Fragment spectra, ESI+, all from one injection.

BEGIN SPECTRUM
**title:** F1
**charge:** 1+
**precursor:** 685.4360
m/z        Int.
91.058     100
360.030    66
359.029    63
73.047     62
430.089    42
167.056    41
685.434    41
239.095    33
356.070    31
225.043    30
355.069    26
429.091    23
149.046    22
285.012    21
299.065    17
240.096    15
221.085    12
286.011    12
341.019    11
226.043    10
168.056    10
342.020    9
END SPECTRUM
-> The ion is C42H63NaO4P+. Another ion of the same compound would help confirm this. tR 13.2 min.

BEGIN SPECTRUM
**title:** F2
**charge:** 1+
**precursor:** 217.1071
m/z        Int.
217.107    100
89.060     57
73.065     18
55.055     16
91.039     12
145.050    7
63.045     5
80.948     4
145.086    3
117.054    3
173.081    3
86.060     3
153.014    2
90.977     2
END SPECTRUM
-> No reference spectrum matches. Candidate ion formulas, none certain: C10H17O5+ (73% of fragment height). The first would be C10H16O5 as [M+H]+. Under C10H17O5+: fragments: 173.081 C8H13O4+, 145.086 C7H13O3+, 145.050 C6H9O4+, 117.054 C5H9O3+, 91.039 C3H7O3+, 89.060 C4H9O2+, 73.065 C4H9O+, 63.045 C2H7O2+, 55.055 C4H7+. Neutral losses: C6H10O5 to 55.055. tR 5.8 min.

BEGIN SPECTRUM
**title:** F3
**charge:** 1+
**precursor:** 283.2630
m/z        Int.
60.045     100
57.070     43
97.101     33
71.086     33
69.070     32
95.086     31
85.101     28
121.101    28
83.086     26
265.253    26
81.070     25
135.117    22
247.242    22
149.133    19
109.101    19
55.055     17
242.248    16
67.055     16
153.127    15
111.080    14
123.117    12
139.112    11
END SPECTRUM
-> The ion is C18H35O2+. tR 11.4 min.
Annotated peaks: m/z 55.055 C4H7+; m/z 57.070 C4H9+; m/z 67.055 C5H7+; m/z 69.070 C5H9+; m/z 71.086 C5H11+; m/z 81.070 C6H9+; m/z 83.086 C6H11+; m/z 85.101 C6H13+ (C12H22O2 lost); m/z 95.086 C7H11+ (C11H24O2 lost); m/z 97.101 C7H13+ (C11H22O2 lost); m/z 109.101 C8H13+ (C10H22O2 lost); m/z 111.080 C7H11O+ (C11H24O lost); m/z 121.101 C9H13+ (C9H22O2 lost); m/z 123.117 C9H15+ (C9H20O2 lost); m/z 135.117 C10H15+ (C8H20O2 lost); m/z 139.112 C9H15O+ (C9H20O lost); m/z 149.133 C11H17+ (C7H18O2 lost); m/z 153.127 C10H17O+ (C8H18O lost); m/z 247.242 C18H31+ (2 H2O lost); m/z 265.253 C18H33O+ (H2O lost)

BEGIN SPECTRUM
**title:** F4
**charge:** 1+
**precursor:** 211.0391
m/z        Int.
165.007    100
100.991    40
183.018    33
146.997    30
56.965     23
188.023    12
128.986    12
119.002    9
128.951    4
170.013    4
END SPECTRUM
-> Probably not a sample metabolite as such: calcium adduct ion, CaC7H11N2O3+. tR 1.4 min.

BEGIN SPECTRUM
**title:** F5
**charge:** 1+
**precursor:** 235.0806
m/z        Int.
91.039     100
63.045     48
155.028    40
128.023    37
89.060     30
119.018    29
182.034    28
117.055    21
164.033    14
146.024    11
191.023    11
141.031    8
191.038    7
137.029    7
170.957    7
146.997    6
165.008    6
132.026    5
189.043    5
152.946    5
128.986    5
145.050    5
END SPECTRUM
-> C9H15O7+; most likely C9H14O7 as [M+H]+. No structure assigned. This scan alone may not settle the call. tR 5.5 min.
Annotated peaks: m/z 63.045 C2H7O2+ (C7H8O5 lost); m/z 89.060 C4H9O2+ (C5H6O5 lost); m/z 91.039 C3H7O3+ (C6H8O4 lost); m/z 117.055 C5H9O3+ (C4H6O4 lost); m/z 145.050 C6H9O4+ (C3H6O3 lost)
Structure candidates for C9H14O7 [M+H]+, most likely first: 2-[2-(2-hydroxypropanoyloxy)propanoyloxy]propanoic acid, CC(O)C(=O)OC(C)C(=O)OC(C)C(=O)O: 0.44; CC(O)C(=O)OC(=O)C(C)OC(=O)C(C)O: 0.04; COC(=O)COC(=O)C(C)OC(=O)C(C)O: 0.03; not listed: 0.49

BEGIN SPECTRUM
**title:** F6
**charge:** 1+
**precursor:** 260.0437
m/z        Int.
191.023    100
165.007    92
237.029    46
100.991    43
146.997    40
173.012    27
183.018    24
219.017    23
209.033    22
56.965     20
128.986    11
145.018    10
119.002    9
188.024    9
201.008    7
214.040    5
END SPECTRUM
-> Probably not a sample metabolite as such: calcium adduct ion, CaC8H14NO6+. tR 1.3 min.

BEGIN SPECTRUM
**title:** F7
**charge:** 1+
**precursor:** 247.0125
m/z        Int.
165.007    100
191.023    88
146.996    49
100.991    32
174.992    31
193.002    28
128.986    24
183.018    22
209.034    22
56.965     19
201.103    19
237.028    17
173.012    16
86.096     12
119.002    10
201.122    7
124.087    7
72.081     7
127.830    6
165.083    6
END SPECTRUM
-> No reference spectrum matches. Formula: undetermined. Neutral losses: C2H2O3 to 173.012. tR 1.2 min.

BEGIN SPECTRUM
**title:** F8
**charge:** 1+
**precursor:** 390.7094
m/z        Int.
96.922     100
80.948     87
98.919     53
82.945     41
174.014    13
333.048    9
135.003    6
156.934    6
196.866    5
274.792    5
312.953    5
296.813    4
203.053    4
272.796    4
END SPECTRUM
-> Likely inorganic or metal-containing ion. tR 0.7 min.

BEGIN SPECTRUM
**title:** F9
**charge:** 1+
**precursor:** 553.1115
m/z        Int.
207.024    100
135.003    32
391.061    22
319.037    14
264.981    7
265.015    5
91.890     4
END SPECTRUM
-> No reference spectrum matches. Formula: undetermined. tR 1.4 min.

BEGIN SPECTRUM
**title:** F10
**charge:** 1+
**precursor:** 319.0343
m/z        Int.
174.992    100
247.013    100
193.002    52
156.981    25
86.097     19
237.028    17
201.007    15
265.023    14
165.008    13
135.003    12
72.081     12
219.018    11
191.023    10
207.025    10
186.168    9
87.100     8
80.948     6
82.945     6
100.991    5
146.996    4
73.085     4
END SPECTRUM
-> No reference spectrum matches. Formula: undetermined. Neutral losses: C6H10O5 to 156.981. Small ions: 86.097 C5H12N+, 72.081 C4H10N+. Often a marker: 86.097 (leucine or isoleucine immonium); isomers are possible. tR 0.9 min.

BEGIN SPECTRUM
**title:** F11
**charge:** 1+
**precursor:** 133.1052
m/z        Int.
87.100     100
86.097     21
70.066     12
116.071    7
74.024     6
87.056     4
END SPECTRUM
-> The ion is C6H14NO2+. The selected precursor is its M+1 isotope peak. tR 0.9 min.

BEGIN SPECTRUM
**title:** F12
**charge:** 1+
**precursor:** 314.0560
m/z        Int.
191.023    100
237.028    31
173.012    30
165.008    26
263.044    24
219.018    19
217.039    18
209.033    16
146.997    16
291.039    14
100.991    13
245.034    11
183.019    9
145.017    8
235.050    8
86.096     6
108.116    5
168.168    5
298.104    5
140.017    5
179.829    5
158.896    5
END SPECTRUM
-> Likely metal adduct ion. tR 3.8 min.

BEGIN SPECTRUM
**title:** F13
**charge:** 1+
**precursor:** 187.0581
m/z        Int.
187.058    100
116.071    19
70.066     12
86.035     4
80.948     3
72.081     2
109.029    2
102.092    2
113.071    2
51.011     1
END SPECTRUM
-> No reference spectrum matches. Formula: undetermined. Small ions: 113.071 C5H9N2O+. tR 0.7 min.

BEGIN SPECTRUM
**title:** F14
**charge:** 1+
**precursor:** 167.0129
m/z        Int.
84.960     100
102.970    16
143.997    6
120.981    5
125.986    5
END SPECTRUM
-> Probably not a sample metabolite as such: calcium adduct ion, CaC5H7N2O2+. tR 3.6 min.

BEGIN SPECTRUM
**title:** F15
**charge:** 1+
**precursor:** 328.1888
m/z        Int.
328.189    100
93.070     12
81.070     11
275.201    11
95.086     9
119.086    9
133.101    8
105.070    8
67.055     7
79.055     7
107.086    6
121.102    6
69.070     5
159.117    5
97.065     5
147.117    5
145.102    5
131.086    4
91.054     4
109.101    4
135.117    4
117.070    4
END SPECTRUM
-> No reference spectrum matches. Formula: undetermined. Small ions: 159.117 C12H15+, 147.117 C11H15+, 145.102 C11H13+, 135.117 C10H15+, 133.101 C10H13+, 131.086 C10H11+, 121.102 C9H13+, 119.086 C9H11+, 117.070 C9H9+, 109.101 C8H13+, 107.086 C8H11+, 105.070 C8H9+, 97.065 C6H9O+, 95.086 C7H11+, 93.070 C7H9+, 91.054 C7H7+, 81.070 C6H9+, 79.055 C6H7+, 69.070 C5H9+, 67.055 C5H7+. Often a marker: 91.054 (benzyl or tropylium); isomers are possible. tR 10.1 min.

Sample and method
Instrument: Q Exactive
Study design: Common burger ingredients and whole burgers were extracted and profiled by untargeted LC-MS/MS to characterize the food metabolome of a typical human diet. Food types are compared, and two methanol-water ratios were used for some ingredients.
This injection: extract: methanol-water 1:1; material: Pickles; method: reverse phase C18, positive ESI, Q Exactive
Project: Burger ingredients common human diet
